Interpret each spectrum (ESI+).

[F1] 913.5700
**VERY STRONG** 653.5802 [C42H78NaO3+]
**STRONG** 282.9968 [C9H9NaO7P+]
**MEDIUM** 284.0099,341.3737,369.2655,631.6083,651.6033,652.5888,671.7030,895.5900
**WEAK** 285.0181,629.5309,630.6631,857.5934
What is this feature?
Ion C47H87NaO13P+, likely [M+Na]+ of C47H87O13P; structure open. This scan alone may not settle the call. (p = 0.74). Elutes at 1653 s.

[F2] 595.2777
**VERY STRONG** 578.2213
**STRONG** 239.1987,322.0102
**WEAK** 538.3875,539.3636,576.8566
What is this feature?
Ion formula probably C36H39N2O6+. Much of the strong signal is not assigned to this ion. Elutes at 1652 s.

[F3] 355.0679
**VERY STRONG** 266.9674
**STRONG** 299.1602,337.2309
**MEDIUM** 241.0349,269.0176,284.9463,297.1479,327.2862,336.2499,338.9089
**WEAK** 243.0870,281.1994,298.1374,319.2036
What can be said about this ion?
Likely siloxane background ion. This scan alone may not settle the call. (p = 0.93). Elutes at 1658 s.

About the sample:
Species: Homo sapiens
Acquired on: LTQ Orbitrap Velos
Preparation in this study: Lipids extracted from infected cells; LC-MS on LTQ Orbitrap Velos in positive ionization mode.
Dose: MOI 5
Treatment: icSARS-CoV infection
Strain: 2B4
Method: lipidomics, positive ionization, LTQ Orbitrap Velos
Material: cells
Time: 24 h post-infection
Project: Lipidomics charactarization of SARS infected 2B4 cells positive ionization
